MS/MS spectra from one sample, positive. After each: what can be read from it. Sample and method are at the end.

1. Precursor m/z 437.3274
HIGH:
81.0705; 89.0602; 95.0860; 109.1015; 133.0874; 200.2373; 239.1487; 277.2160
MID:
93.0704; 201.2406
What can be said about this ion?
Low-mass fragments fit 109.1015 C8H13+, 95.0860 C7H11+, 93.0704 C7H9+, 89.0602 C4H9O2+, 81.0705 C6H9+. Often a marker: 89.0602 (polyethylene glycol unit); isomers are possible. Formula: undetermined. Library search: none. RT = 334 s

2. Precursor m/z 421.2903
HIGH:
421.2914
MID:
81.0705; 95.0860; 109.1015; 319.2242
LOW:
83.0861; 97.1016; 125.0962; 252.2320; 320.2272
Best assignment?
Low-mass fragments fit 109.1015 C8H13+, 97.1016 C7H13+, 95.0860 C7H11+, 83.0861 C6H11+, 81.0705 C6H9+. Ranked ion formulas (unconfirmed): C20H41N2O7+, score 0.39. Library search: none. RT = 335 s

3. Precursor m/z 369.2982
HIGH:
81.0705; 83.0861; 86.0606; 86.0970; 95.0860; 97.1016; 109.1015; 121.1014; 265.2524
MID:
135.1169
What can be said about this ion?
Low-mass fragments fit 109.1015 C8H13+, 97.1016 C7H13+, 95.0860 C7H11+, 86.0970 C5H12N+, 86.0606 C4H8NO+, 83.0861 C6H11+, 81.0705 C6H9+. Often a marker: 86.0970 (leucine or isoleucine immonium); isomers are possible. Formula: undetermined. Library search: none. RT = 335 s

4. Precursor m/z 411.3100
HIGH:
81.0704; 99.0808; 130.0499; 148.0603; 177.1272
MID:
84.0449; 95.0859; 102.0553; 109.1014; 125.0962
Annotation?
The ion is C24H43O5+. This ion alone may not settle the call. (p = 0.93). RT = 337 s.
Peak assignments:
177.1272 = C12H17O+
109.1014 = C8H13+
99.0808 = C6H11O+
95.0859 = C7H11+
81.0704 = C6H9+

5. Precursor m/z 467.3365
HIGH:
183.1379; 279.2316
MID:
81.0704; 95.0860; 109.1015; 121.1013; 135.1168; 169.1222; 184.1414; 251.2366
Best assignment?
Ranked ion formulas (unconfirmed): C27H47O6+, score 0.88. Top candidate: [M+H]+ of C27H46O6. Assuming C27H47O6+: peaks explained: 279.2316 C18H31O2+, 251.2366 C17H31O+, 183.1379 C11H19O2+, 169.1222 C10H17O2+, 109.1015 C8H13+, 95.0860 C7H11+, 81.0704 C6H9+. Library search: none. RT = 338 s

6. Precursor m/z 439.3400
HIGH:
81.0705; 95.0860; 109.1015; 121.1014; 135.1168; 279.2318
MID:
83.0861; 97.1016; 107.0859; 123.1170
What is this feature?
Ion formula probably C29H44NO2+. The selected precursor is its M+1 isotope peak. (p = 0.68). RT = 340 s

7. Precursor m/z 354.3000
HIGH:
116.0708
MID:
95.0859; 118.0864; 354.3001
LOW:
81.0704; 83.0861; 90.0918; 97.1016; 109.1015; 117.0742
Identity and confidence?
Tentatively N-Palmitoyl proline, CCCCCCCCCCCCCCCC(=O)N1CCCC1C(=O)O or a related isomer (C21H39NO3, [M+H]+). Likely class: Carboxylic acids and derivatives. (p = 0.65). RT = 340 s.
Candidates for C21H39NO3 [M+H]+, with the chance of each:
N-Palmitoyl proline, CCCCCCCCCCCCCCCC(=O)N1CCCC1C(=O)O 65%
not listed 35%
Peak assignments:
354.3001 = precursor
118.0864 = C5H12NO2+
116.0708 = C5H10NO2+
109.1015 = C8H13+
97.1016 = C7H13+
95.0859 = C7H11+
90.0918 = C4H12NO+
83.0861 = C6H11+
81.0704 = C6H9+

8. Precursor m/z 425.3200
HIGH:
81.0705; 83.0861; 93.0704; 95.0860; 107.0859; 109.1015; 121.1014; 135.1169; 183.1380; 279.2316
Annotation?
Low-mass fragments fit 109.1015 C8H13+, 107.0859 C8H11+, 95.0860 C7H11+, 93.0704 C7H9+, 83.0861 C6H11+, 81.0705 C6H9+. Ranked ion formulas (unconfirmed): C24H45N2O2S+, score 0.10. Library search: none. RT = 345 s

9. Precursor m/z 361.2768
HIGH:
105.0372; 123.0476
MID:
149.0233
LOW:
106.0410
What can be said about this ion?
Ranked ion formulas (unconfirmed): C20H41O3S+, score 0.53. Top candidate: [M+H]+ of C20H40O3S. Assuming C20H41O3S+: fragment formulas: 123.0476 C4H11O2S+, 105.0372 C4H9OS+. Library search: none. RT = 348 s

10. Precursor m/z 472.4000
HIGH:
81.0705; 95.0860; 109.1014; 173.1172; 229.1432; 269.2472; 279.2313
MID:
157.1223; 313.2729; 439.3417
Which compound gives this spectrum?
Ion formula probably C27H54NO5+. (p = 0.68). RT = 350 s.
Peak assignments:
269.2472 = C17H33O2+
229.1432 = C12H21O4+
173.1172 = C9H17O3+
157.1223 = C9H17O2+
109.1014 = C8H13+
95.0860 = C7H11+
81.0705 = C6H9+

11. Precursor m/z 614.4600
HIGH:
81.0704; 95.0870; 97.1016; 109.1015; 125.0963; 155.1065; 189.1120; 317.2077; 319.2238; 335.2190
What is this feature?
Low-mass fragments fit 109.1015 C8H13+, 97.1016 C7H13+, 81.0704 C6H9+. Formula: undetermined. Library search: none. RT = 352 s

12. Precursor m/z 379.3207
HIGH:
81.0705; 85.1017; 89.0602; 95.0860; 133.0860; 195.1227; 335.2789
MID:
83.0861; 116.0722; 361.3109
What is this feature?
Ion formula probably C24H43O3+. (p = 0.87). RT = 353 s.
Peak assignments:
361.3109 = C24H41O2+ loss of H2O
95.0860 = C7H11+
85.1017 = C6H13+
83.0861 = C6H11+
81.0705 = C6H9+

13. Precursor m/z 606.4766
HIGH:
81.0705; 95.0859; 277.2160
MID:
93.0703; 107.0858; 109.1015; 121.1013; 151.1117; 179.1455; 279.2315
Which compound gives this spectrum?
C36H64NO6+; most likely C36H60O6 as [M+NH4]+. No structure assigned. (p = 0.75). RT = 353 s.
Peak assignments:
279.2315 = C18H31O2+
277.2160 = C18H29O2+
151.1117 = C10H15O+
109.1015 = C8H13+
107.0858 = C8H11+
95.0859 = C7H11+
93.0703 = C7H9+
81.0705 = C6H9+

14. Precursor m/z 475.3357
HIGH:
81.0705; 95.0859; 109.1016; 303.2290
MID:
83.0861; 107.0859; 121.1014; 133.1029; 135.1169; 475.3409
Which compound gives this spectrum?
Low-mass fragments fit 109.1016 C8H13+, 107.0859 C8H11+, 95.0859 C7H11+, 83.0861 C6H11+, 81.0705 C6H9+. Formula: undetermined. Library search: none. RT = 355 s

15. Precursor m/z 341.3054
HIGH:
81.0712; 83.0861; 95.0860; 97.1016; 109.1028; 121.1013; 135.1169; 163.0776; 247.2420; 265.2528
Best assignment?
The ion is C21H41O3+. RT = 355 s

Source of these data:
Species named by the depositors: Homo sapiens
MS platform: Q Exactive
Preparation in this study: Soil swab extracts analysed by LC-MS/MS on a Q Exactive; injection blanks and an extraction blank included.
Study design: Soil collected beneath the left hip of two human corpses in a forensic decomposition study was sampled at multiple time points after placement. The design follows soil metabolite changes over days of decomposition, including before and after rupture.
This injection: material: soil beneath corpse left hip; health: post rupture; time: 18 days since placement; setting: pine forest; treatment: corpse decomposition
Title: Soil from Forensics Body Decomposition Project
